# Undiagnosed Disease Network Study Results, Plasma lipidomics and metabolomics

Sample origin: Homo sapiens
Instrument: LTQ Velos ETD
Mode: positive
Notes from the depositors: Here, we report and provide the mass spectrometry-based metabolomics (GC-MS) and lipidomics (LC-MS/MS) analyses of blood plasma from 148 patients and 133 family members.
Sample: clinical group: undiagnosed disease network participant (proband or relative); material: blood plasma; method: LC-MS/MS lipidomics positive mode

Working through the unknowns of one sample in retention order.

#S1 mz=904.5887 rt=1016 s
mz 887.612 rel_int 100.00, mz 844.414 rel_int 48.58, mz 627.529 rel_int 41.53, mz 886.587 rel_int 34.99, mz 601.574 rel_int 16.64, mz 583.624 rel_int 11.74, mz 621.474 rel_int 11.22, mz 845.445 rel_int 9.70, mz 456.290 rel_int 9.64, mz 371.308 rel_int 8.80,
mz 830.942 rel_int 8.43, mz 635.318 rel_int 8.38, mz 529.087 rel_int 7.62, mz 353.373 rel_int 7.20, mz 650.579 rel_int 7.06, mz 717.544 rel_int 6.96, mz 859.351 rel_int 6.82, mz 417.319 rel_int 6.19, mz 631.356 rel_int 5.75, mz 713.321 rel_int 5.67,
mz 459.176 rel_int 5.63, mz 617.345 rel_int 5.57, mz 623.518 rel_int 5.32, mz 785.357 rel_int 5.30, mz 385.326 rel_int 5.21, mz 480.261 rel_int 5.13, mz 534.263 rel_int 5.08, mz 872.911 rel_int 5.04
Tentative composition C47H87NO13P+.

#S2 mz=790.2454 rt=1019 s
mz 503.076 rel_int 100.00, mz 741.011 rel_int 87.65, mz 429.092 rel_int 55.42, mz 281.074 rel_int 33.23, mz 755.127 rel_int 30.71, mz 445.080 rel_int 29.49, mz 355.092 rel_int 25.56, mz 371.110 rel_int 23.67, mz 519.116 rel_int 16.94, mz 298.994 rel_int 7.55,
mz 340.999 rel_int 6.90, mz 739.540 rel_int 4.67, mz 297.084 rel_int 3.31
Reads as siloxane background ion. This scan alone may not settle the call. Estimated probability 0.93.

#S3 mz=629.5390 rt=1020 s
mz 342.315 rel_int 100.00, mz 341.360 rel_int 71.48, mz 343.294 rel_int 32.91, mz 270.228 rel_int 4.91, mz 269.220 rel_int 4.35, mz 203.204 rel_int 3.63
Tentative composition C41H71O4+. The selected precursor is its M+2 isotope peak.

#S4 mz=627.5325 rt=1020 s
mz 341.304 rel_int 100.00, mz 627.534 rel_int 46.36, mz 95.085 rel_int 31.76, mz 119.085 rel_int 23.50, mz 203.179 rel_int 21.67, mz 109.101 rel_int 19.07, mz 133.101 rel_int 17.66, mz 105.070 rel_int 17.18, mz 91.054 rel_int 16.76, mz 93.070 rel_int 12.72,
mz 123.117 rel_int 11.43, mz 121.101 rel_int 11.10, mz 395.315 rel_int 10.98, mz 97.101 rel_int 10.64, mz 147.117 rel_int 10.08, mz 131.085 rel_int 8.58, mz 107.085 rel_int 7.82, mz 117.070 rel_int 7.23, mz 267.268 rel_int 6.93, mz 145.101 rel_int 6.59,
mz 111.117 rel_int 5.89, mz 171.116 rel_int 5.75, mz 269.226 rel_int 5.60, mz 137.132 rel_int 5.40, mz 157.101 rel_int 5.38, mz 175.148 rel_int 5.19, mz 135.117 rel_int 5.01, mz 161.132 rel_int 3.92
Tentative composition C41H71O4+.
Annotated peaks: 627.534 C41H71O4+ precursor; 395.315 C24H43O4+; 341.304 C21H41O3+; 269.226 C20H29+; 267.268 C18H35O+; 203.179 C15H23+; 175.148 C13H19+; 171.116 C13H15+; 157.101 C12H13+; 147.117 C11H15+; 145.101 C11H13+; 137.132 C10H17+; 135.117 C10H15+; 133.101 C10H13+; 131.085 C10H11+; 123.117 C9H15+; 121.101 C9H13+; 119.085 C9H11+; 117.070 C9H9+; 111.117 C8H15+; 109.101 C8H13+; 107.085 C8H11+; 105.070 C8H9+; 97.101 C7H13+; 95.085 C7H11+; 93.070 C7H9+; 91.054 C7H7+

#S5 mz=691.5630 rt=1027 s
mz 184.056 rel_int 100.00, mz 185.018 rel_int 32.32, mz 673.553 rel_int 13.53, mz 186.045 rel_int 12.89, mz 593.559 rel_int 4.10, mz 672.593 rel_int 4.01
Reads as inorganic or metal-containing ion. This scan alone may not settle the call. Estimated probability 0.68.

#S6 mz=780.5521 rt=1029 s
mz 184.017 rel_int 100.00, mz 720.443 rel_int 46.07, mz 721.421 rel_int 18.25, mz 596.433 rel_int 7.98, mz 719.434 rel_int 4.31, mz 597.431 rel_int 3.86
Tentative composition C44H79NO8P+.

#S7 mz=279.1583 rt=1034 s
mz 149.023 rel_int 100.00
C16H23O4+; most likely C16H22O4 as [M+H]+. No structure assigned. Estimated probability 0.77.
Candidates for C16H22O4 [M+H]+, with the chance of each: Dibutyl phthalate, CCCCOC(=O)c1ccccc1C(=O)OCCCC (27%); Diisobutyl phthalate, CC(C)COC(=O)c1ccccc1C(=O)OCC(C)C (6%); Octyl hydrogen phthalate, CCCCCCCCOC(=O)c1ccccc1C(=O)O (4%); none of these (63%)
Annotated peaks: 149.023 C8H5O3+

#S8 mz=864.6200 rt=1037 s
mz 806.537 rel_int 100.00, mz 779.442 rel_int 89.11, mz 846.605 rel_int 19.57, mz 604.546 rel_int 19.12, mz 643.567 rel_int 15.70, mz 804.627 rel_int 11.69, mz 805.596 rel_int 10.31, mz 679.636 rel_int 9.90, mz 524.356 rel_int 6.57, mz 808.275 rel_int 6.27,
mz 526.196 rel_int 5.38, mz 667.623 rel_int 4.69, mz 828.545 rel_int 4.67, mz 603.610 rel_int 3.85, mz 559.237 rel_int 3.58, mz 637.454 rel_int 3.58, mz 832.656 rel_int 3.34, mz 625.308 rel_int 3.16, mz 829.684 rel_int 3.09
Tentative composition C46H90NO11S+. This scan alone may not settle the call.

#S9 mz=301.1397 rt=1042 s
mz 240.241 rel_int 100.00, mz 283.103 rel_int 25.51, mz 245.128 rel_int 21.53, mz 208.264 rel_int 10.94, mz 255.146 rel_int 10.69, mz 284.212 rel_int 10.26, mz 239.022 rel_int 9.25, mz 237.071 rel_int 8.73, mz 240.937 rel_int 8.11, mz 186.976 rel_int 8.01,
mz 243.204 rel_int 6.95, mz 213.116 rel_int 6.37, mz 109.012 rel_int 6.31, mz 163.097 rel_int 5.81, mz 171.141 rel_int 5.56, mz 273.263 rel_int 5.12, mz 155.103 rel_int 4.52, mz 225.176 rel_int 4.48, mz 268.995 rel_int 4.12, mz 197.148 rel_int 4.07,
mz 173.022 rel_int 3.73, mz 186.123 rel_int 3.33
Ion formula C16H22NaO4+; adduct and structure open. This ion alone may not settle the call.

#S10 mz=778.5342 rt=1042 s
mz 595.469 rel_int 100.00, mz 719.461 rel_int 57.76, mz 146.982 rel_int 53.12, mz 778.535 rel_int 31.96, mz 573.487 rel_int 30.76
Tentative composition C42H78NNaO8P+. Class: Glycerophospholipids. Estimated probability 0.51.
Annotated peaks: 778.535 C42H78NNaO8P+ precursor; 719.461 C39H69NaO8P+; 573.487 C37H65O4+; 146.982 C2H5NaO4P+

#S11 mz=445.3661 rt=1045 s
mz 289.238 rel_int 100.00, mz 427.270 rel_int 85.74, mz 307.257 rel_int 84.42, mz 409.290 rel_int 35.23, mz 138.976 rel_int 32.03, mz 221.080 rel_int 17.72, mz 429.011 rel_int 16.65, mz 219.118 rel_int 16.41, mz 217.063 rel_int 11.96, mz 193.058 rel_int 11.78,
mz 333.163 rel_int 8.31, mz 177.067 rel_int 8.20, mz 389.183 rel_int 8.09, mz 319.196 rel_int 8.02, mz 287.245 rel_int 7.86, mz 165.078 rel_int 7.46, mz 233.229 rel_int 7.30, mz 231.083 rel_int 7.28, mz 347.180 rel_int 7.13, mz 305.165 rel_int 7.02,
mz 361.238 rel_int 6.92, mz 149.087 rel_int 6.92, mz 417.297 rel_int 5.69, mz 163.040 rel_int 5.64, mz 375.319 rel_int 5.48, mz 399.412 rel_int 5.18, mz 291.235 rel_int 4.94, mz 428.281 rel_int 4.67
Tentative composition C29H49O3+. This scan alone may not settle the call. Much of the strong signal is not assigned to this ion.

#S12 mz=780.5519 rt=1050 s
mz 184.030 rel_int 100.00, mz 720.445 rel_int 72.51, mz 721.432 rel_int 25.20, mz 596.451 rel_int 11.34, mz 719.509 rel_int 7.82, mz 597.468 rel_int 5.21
Tentative composition C44H79NO8P+. This scan alone may not settle the call.

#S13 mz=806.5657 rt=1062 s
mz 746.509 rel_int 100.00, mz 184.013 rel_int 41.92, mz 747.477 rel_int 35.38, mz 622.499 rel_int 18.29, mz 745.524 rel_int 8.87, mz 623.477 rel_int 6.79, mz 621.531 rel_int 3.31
C46H81NO8P+; most likely C46H80NO8P as [M+H]+. No structure assigned. This scan alone may not settle the call. Estimated probability 0.72.
Annotated peaks: 746.509 C43H73NO7P+; 623.477 C37H68O5P+; 622.499 C44H64NO+

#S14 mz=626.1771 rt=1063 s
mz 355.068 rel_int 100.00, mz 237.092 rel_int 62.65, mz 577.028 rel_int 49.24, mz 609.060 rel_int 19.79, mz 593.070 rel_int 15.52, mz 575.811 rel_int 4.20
Reads as siloxane background ion. This scan alone may not settle the call. Estimated probability 0.93.

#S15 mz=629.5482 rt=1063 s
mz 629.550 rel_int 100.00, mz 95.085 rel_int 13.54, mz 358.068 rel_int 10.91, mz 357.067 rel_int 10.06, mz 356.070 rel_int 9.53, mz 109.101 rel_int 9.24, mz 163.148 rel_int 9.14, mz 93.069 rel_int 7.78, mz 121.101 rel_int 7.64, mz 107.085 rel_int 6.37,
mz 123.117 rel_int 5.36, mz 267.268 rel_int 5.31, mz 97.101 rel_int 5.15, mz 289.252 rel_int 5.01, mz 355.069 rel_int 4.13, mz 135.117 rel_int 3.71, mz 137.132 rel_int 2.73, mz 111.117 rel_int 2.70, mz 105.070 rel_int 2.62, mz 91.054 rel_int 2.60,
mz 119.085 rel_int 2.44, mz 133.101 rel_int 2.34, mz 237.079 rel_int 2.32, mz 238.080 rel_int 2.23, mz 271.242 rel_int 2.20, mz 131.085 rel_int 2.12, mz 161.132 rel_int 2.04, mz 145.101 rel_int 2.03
Tentative composition C41H73O4+. This scan alone may not settle the call. Estimated probability 0.86.
Annotated peaks: 629.550 C41H73O4+ precursor; 289.252 C20H33O+; 271.242 C20H31+; 267.268 C18H35O+; 163.148 C12H19+; 161.132 C12H17+; 145.101 C11H13+; 137.132 C10H17+; 135.117 C10H15+; 133.101 C10H13+; 131.085 C10H11+; 123.117 C9H15+; 121.101 C9H13+; 119.085 C9H11+; 111.117 C8H15+; 109.101 C8H13+; 107.085 C8H11+; 105.070 C8H9+; 97.101 C7H13+; 95.085 C7H11+; 93.069 C7H9+; 91.054 C7H7+

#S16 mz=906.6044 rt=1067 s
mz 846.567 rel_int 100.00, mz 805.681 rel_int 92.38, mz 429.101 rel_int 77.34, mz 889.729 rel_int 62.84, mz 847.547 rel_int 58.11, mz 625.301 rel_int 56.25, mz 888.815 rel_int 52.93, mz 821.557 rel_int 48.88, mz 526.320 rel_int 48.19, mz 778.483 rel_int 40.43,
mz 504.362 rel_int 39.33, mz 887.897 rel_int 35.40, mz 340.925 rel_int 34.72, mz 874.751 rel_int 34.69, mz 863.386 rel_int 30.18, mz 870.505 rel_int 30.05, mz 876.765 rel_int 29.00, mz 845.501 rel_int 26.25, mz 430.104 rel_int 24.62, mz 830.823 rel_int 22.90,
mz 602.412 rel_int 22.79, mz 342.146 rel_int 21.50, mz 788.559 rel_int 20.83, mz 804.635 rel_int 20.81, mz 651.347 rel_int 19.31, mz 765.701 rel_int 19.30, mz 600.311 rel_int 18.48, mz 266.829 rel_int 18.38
Tentative composition C47H89NO13P+. This ion alone may not settle the call.

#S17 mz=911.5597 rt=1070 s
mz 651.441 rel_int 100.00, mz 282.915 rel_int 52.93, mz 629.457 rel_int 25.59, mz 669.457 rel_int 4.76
C47H85NaO13P+; most likely C47H85O13P as [M+Na]+. No structure assigned. This scan alone may not settle the call. Estimated probability 0.75.
Annotated peaks: 669.457 C37H65O10+; 651.441 C35H64NaO9+; 629.457 C33H66NaO9+

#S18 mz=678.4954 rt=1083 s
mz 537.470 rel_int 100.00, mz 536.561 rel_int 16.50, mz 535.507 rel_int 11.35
Tentative composition C36H71NO8P+. The selected precursor is its M+2 isotope peak.

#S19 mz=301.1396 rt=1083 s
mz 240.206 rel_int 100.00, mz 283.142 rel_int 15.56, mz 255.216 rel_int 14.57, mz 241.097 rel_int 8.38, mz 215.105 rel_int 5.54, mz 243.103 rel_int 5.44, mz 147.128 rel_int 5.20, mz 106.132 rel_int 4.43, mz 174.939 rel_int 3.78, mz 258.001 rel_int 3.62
Ion formula C16H22NaO4+; adduct and structure open. This ion alone may not settle the call.
